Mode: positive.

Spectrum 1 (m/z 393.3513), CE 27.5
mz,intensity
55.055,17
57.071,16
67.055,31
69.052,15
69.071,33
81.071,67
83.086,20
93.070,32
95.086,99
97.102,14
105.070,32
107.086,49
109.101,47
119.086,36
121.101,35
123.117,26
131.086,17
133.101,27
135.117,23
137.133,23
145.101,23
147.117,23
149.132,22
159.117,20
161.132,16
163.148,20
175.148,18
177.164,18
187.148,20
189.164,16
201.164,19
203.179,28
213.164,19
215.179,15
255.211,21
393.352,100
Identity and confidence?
Tentative composition C29H45+.
Annotated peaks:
55.055 = C4H7+
57.071 = C4H9+
67.055 = C5H7+
69.071 = C5H9+
81.071 = C6H9+
83.086 = C6H11+
93.070 = C7H9+
95.086 = C7H11+
97.102 = C7H13+
105.070 = C8H9+
107.086 = C8H11+
109.101 = C8H13+
119.086 = C9H11+
121.101 = C9H13+
123.117 = C9H15+
131.086 = C10H11+
133.101 = C10H13+
135.117 = C10H15+
137.133 = C10H17+
145.101 = C11H13+
147.117 = C11H15+
149.132 = C11H17+
159.117 = C12H15+
161.132 = C12H17+
163.148 = C12H19+
175.148 = C13H19+
177.164 = C13H21+
187.148 = C14H19+
189.164 = C14H21+
201.164 = C15H21+
203.179 = C15H23+
213.164 = C16H21+
215.179 = C16H23+
255.211 = C19H27+
393.352 = C29H45+ precursor

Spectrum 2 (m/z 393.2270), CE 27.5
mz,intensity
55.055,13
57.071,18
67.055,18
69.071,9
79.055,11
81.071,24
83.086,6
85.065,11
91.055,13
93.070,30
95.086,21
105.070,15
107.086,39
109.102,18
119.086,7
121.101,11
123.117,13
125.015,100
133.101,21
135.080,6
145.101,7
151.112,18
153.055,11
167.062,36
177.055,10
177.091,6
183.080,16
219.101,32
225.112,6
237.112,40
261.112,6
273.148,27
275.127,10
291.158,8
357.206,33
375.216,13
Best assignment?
Ion C22H33O6+, likely [M+H]+ of C22H32O6; structure open.
Annotated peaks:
55.055 = C4H7+
57.071 = C4H9+
67.055 = C5H7+
69.071 = C5H9+
79.055 = C6H7+
81.071 = C6H9+
83.086 = C6H11+
85.065 = C5H9O+
91.055 = C7H7+
93.070 = C7H9+
95.086 = C7H11+
105.070 = C8H9+
107.086 = C8H11+
109.102 = C8H13+
119.086 = C9H11+
121.101 = C9H13+
123.117 = C9H15+
133.101 = C10H13+
135.080 = C9H11O+
145.101 = C11H13+
151.112 = C10H15O+
153.055 = C8H9O3+
177.055 = C10H9O3+
177.091 = C11H13O2+
183.080 = C13H11O+
219.101 = C13H15O3+
225.112 = C12H17O4+
237.112 = C13H17O4+
261.112 = C15H17O4+
273.148 = C17H21O3+
291.158 = C17H23O4+
357.206 = C22H29O4+ (2 H2O lost)
375.216 = C22H31O5+ (H2O lost)

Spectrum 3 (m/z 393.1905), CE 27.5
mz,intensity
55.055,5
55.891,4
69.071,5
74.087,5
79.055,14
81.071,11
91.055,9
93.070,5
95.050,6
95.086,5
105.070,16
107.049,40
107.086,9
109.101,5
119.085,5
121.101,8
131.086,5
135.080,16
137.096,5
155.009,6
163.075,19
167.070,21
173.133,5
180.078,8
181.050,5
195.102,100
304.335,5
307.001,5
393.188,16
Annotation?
Tentative composition C21H29O7+.
Annotated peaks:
55.055 = C4H7+
69.071 = C5H9+
79.055 = C6H7+
81.071 = C6H9+
91.055 = C7H7+
93.070 = C7H9+
95.050 = C6H7O+
95.086 = C7H11+
105.070 = C8H9+
107.049 = C7H7O+
107.086 = C8H11+
109.101 = C8H13+
119.085 = C9H11+
121.101 = C9H13+
131.086 = C10H11+
135.080 = C9H11O+
137.096 = C9H13O+
163.075 = C10H11O2+
167.070 = C9H11O3+
173.133 = C13H17+
181.050 = C9H9O4+
195.102 = C11H15O3+
393.188 = C21H29O7+ precursor

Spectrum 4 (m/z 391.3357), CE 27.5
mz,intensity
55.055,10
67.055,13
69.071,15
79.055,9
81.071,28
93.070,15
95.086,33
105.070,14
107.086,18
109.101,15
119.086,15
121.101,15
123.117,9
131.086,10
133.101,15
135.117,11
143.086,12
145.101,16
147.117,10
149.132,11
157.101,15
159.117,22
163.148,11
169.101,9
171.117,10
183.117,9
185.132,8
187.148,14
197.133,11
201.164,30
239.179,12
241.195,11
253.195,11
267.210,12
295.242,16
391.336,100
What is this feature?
Candidate ion formulas, none certain: C29H43+, score 0.86. Under C29H43+: fragment formulas: 295.242 C22H31+, 267.210 C20H27+, 253.195 C19H25+, 241.195 C18H25+, 239.179 C18H23+, 201.164 C15H21+, 197.133 C15H17+, 187.148 C14H19+, 185.132 C14H17+, 183.117 C14H15+, 171.117 C13H15+, 169.101 C13H13+, 163.148 C12H19+, 159.117 C12H15+, 157.101 C12H13+, 149.132 C11H17+, 147.117 C11H15+, 145.101 C11H13+, 143.086 C11H11+, 135.117 C10H15+, 133.101 C10H13+, 131.086 C10H11+, 123.117 C9H15+, 121.101 C9H13+, 119.086 C9H11+, 109.101 C8H13+, 107.086 C8H11+, 105.070 C8H9+, 95.086 C7H11+, 93.070 C7H9+, 81.071 C6H9+, 79.055 C6H7+, 69.071 C5H9+, 67.055 C5H7+, 55.055 C4H7+.

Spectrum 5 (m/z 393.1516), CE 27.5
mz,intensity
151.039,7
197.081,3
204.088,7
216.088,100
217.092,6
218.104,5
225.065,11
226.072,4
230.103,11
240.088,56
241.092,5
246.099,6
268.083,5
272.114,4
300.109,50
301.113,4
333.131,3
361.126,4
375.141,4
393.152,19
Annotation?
Tentatively COC(=O)NC(C(=O)OC)C(O)Cc1c(C)nc2n(C)c3nc[nH]c3c(=O)n12 (C16H20N6O6, [M+H]+). Likely class: Carboxylic acids and derivatives.
Chance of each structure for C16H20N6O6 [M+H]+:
COC(=O)NC(C(=O)OC)C(O)Cc1c(C)nc2n(C)c3nc[nH]c3c(=O)n12 0.66
COC(=O)NC(CC(O)c1c(C)nc2n(C)c3nc[nH]c3c(=O)n12)C(=O)OC (in silico) 0.03
not listed 0.31
Annotated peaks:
151.039 = C8H7O3+
204.088 = C9H10N5O+
216.088 = C10H10N5O+
225.065 = C11H7N5O+•
226.072 = C11H8N5O+
246.099 = C11H12N5O2+
268.083 = C13H10N5O2+
300.109 = C14H14N5O3+ (C2H7NO3 lost)
361.126 = C15H17N6O5+ (CH4O lost)
393.152 = C16H21N6O6+ precursor

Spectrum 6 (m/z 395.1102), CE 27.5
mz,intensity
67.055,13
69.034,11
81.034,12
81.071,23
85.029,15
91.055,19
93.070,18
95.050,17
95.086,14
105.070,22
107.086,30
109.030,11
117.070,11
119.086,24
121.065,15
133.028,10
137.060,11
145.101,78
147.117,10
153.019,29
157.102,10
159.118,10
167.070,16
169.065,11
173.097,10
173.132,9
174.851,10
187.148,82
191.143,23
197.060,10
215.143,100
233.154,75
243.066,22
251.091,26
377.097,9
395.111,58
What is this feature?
Candidate ion formulas, none certain: C20H20NaO7+, score 0.54. If right, neutral C20H20O7, [M+Na]+. Under C20H20NaO7+: fragment formulas: 251.091 C13H15O5+, 243.066 C14H11O4+, 197.060 C13H9O2+, 173.132 C13H17+, 173.097 C12H13O+, 169.065 C12H9O+, 167.070 C9H11O3+, 159.118 C12H15+, 157.102 C12H13+, 153.019 C7H5O4+, 147.117 C11H15+, 145.101 C11H13+, 137.060 C8H9O2+, 133.028 C8H5O2+, 121.065 C8H9O+, 119.086 C9H11+, 117.070 C9H9+, 109.030 C6H5O2+, 107.086 C8H11+, 105.070 C8H9+, 95.086 C7H11+, 95.050 C6H7O+, 93.070 C7H9+, 91.055 C7H7+, 85.029 C4H5O2+, 81.071 C6H9+, 81.034 C5H5O+, 69.034 C4H5O+, 67.055 C5H7+.

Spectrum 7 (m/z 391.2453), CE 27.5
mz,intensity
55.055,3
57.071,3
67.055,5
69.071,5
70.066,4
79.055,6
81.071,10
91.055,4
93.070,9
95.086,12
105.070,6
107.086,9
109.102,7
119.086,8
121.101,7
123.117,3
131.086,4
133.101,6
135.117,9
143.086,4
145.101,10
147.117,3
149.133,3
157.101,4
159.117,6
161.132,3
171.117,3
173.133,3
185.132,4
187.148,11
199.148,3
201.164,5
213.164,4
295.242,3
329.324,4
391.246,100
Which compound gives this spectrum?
Low-mass fragments fit 173.133 C13H17+, 171.117 C13H15+, 161.132 C12H17+, 159.117 C12H15+, 157.101 C12H13+, 149.133 C11H17+, 147.117 C11H15+, 145.101 C11H13+, 143.086 C11H11+, 135.117 C10H15+, 133.101 C10H13+, 131.086 C10H11+, 123.117 C9H15+, 121.101 C9H13+, 119.086 C9H11+, 109.102 C8H13+, 107.086 C8H11+, 105.070 C8H9+, 95.086 C7H11+, 93.070 C7H9+, 91.055 C7H7+, 81.071 C6H9+.

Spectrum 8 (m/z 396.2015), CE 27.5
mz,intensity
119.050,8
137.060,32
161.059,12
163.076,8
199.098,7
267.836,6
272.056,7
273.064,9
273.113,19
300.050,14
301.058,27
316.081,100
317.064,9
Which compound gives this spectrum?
Tentative composition C20H30NO7+. Some main peaks are unassigned, so the spectrum may be mixed.

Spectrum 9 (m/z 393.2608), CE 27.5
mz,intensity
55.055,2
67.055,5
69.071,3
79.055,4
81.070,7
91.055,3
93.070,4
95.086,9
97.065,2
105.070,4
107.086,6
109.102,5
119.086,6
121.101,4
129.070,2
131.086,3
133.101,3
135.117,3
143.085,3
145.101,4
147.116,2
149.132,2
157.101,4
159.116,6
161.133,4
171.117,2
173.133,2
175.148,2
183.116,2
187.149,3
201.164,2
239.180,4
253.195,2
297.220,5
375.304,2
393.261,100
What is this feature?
Low-mass fragments fit 173.133 C13H17+, 171.117 C13H15+, 161.133 C12H17+, 159.116 C12H15+, 157.101 C12H13+, 149.132 C11H17+, 145.101 C11H13+, 143.085 C11H11+, 135.117 C10H15+, 133.101 C10H13+, 131.086 C10H11+, 129.070 C10H9+, 121.101 C9H13+, 119.086 C9H11+, 109.102 C8H13+, 107.086 C8H11+, 105.070 C8H9+, 97.065 C6H9O+, 95.086 C7H11+, 93.070 C7H9+, 91.055 C7H7+, 81.070 C6H9+, 79.055 C6H7+, 69.071 C5H9+. Candidate ion formulas, none certain: C21H38NaO5+, score 0.09; C27H37S+, score 0.08.

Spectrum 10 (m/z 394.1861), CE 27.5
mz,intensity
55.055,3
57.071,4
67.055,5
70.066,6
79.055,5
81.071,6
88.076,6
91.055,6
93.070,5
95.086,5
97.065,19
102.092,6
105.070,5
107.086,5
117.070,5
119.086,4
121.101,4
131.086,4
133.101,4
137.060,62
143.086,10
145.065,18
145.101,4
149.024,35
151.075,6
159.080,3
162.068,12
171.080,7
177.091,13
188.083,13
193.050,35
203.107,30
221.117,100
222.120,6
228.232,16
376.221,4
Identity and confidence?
Tentative composition C20H28NO7+.
Annotated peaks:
57.071 = C4H9+
67.055 = C5H7+
79.055 = C6H7+
81.071 = C6H9+
91.055 = C7H7+
93.070 = C7H9+
95.086 = C7H11+
97.065 = C6H9O+
105.070 = C8H9+
107.086 = C8H11+
117.070 = C9H9+
121.101 = C9H13+
133.101 = C10H13+
137.060 = C8H9O2+
143.086 = C11H11+
145.065 = C10H9O+
145.101 = C11H13+
149.024 = C8H5O3+
151.075 = C9H11O2+
162.068 = C10H10O2+•
171.080 = C12H11O+
177.091 = C11H13O2+
188.083 = C12H12O2+•
193.050 = C10H9O4+
203.107 = C13H15O2+
221.117 = C13H17O3+

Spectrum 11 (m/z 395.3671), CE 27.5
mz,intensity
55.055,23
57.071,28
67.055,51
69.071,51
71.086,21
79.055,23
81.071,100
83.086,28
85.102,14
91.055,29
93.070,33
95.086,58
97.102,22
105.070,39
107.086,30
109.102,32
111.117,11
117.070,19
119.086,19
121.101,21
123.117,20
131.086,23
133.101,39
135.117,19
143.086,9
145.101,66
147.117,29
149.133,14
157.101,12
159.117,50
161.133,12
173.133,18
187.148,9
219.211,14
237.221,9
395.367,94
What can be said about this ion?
Ion C29H47+, likely [M+H-2H2O]+ of C29H50O2; structure open. Likely class: Steroids and steroid derivatives.
Annotated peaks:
55.055 = C4H7+
57.071 = C4H9+
67.055 = C5H7+
69.071 = C5H9+
71.086 = C5H11+
79.055 = C6H7+
81.071 = C6H9+
83.086 = C6H11+
85.102 = C6H13+
91.055 = C7H7+
93.070 = C7H9+
95.086 = C7H11+
97.102 = C7H13+
105.070 = C8H9+
107.086 = C8H11+
109.102 = C8H13+
111.117 = C8H15+
117.070 = C9H9+
119.086 = C9H11+
121.101 = C9H13+
123.117 = C9H15+
131.086 = C10H11+
133.101 = C10H13+
135.117 = C10H15+
143.086 = C11H11+
145.101 = C11H13+
147.117 = C11H15+
149.133 = C11H17+
157.101 = C12H13+
159.117 = C12H15+
161.133 = C12H17+
173.133 = C13H17+
187.148 = C14H19+
219.211 = C16H27+
395.367 = C29H47+ precursor

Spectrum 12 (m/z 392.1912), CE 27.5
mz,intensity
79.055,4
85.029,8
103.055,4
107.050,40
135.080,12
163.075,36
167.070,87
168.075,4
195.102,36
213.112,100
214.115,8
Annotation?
[M+NH4]+ of C17H26O9; a weak lead is Dihydrosyringin, COc1cc(CCCO)cc(OC)c1OC1OC(CO)C(O)C(O)C1O or something close to it. Likely class: Organooxygen compounds.
Chance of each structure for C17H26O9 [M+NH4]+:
Dihydrosyringin, COc1cc(CCCO)cc(OC)c1OC1OC(CO)C(O)C(O)C1O 0.60
not listed 0.40
Annotated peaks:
79.055 = C6H7+
85.029 = C4H5O2+
107.050 = C7H7O+
135.080 = C9H11O+
163.075 = C10H11O2+
167.070 = C9H11O3+
195.102 = C11H15O3+
213.112 = C11H17O4+

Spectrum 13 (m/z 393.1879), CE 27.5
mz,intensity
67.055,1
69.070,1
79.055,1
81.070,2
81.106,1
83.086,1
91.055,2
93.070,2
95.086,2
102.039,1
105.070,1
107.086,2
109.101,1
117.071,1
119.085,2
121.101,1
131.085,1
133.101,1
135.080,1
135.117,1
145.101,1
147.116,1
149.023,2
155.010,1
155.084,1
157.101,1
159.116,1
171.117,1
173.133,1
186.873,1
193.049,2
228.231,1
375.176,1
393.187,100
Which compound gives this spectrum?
Low-mass fragments fit 173.133 C13H17+, 171.117 C13H15+, 157.101 C12H13+, 147.116 C11H15+, 145.101 C11H13+, 135.117 C10H15+, 133.101 C10H13+, 131.085 C10H11+, 121.101 C9H13+, 119.085 C9H11+, 109.101 C8H13+, 107.086 C8H11+, 105.070 C8H9+, 95.086 C7H11+, 93.070 C7H9+, 91.055 C7H7+, 83.086 C6H11+, 81.070 C6H9+, 79.055 C6H7+, 69.070 C5H9+, 67.055 C5H7+. Candidate ion formulas, none certain: C19H30NaO7+, score 0.33. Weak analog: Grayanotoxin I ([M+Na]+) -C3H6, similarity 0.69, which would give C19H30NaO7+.

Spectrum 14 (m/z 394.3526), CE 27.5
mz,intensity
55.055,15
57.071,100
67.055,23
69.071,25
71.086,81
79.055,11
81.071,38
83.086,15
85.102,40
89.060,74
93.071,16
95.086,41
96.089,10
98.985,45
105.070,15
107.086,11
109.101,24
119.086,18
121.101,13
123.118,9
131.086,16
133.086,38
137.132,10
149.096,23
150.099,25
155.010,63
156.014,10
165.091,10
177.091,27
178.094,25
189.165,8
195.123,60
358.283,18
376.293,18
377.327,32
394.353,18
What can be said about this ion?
Tentative composition C21H48NO5+.
Annotated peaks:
55.055 = C4H7+
57.071 = C4H9+
67.055 = C5H7+
69.071 = C5H9+
71.086 = C5H11+
79.055 = C6H7+
81.071 = C6H9+
83.086 = C6H11+
85.102 = C6H13+
93.071 = C7H9+
95.086 = C7H11+
105.070 = C8H9+
107.086 = C8H11+
109.101 = C8H13+
119.086 = C9H11+
121.101 = C9H13+
123.118 = C9H15+
131.086 = C10H11+
137.132 = C10H17+
149.096 = C10H13O+
189.165 = C14H21+
195.123 = C8H19O5+
377.327 = C21H45O5+ (NH3 lost)
394.353 = C21H48NO5+ precursor

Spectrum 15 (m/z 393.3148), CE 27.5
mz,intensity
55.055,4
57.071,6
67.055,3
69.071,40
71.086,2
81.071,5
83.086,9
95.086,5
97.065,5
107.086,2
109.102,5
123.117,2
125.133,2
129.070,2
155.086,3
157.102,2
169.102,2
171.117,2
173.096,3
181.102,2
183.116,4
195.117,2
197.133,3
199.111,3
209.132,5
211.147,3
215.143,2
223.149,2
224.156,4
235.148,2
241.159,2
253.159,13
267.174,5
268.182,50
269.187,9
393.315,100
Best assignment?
Tentatively Ergosta-4,6,8(14),22-tetraen-3-one, CC(C)C(C)C=CC(C)C1CCC2=C3C=CC4=CC(=O)CCC4(C)C3CCC21C (C28H40O, [M+H]+).
Chance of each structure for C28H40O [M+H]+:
Ergosta-4,6,8(14),22-tetraen-3-one, CC(C)C(C)C=CC(C)C1CCC2=C3C=CC4=CC(=O)CCC4(C)C3CCC21C 0.67
not listed 0.33
Annotated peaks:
55.055 = C4H7+
57.071 = C4H9+
67.055 = C5H7+
69.071 = C5H9+
81.071 = C6H9+
83.086 = C6H11+
95.086 = C7H11+
97.065 = C6H9O+
109.102 = C8H13+
123.117 = C9H15+
155.086 = C12H11+
157.102 = C12H13+
169.102 = C13H13+
173.096 = C12H13O+
181.102 = C14H13+
183.116 = C14H15+
197.133 = C15H17+
199.111 = C14H15O+
209.132 = C16H17+
215.143 = C15H19O+
223.149 = C17H19+
235.148 = C18H19+
241.159 = C17H21O+
253.159 = C18H21O+
267.174 = C19H23O+
268.182 = C19H24O+•
393.315 = C28H41O+ precursor

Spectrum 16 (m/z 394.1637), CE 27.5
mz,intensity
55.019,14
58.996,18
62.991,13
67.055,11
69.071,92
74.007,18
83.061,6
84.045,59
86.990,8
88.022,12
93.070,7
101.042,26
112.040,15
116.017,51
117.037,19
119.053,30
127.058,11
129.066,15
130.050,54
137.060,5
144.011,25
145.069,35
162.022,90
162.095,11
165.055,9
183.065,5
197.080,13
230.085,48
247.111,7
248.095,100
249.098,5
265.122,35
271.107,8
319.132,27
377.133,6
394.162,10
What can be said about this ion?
[M+H]+ of C15H27N3O7S; a weak lead is NC(CCC(=O)NC(CSCCCCCO)C(=O)NCC(=O)O)C(=O)O or something close to it. Likely class: Carboxylic acids and derivatives.
Chance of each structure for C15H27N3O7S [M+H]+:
NC(CCC(=O)NC(CSCCCCCO)C(=O)NCC(=O)O)C(=O)O 0.11
CCCC(O)CSCC(NC(=O)CCC(N)C(=O)O)C(=O)NCC(=O)O 0.06
not listed 0.83
Annotated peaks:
55.019 = C3H3O+
58.996 = C2H3S+
62.991 = CH3OS+
67.055 = C5H7+
69.071 = C5H9+
74.007 = C2H4NS+
83.061 = C4H7N2+
84.045 = C4H6NO+
86.990 = C3H3OS+
88.022 = C3H6NS+
93.070 = C7H9+
101.042 = C5H9S+
112.040 = C5H6NO2+
116.017 = C4H6NOS+
117.037 = C5H9OS+
119.053 = C5H11OS+
127.058 = C7H11S+
129.066 = C5H9N2O2+
130.050 = C5H8NO3+
137.060 = C8H9O2+
144.011 = C5H6NO2S+
145.069 = C7H13OS+
162.022 = C5H8NO3S+
162.095 = C7H16NOS+
165.055 = C9H9O3+
183.065 = C9H11O4+
197.080 = C10H13O4+
230.085 = C10H16NO3S+
247.111 = C10H19N2O3S+
248.095 = C10H18NO4S+
265.122 = C10H21N2O4S+
319.132 = C13H23N2O5S+ (C2H5NO2 lost)
394.162 = C15H28N3O7S+ precursor

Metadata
Species named by the depositors: Callistemon rigidus
Acquired on: Q Exactive
Data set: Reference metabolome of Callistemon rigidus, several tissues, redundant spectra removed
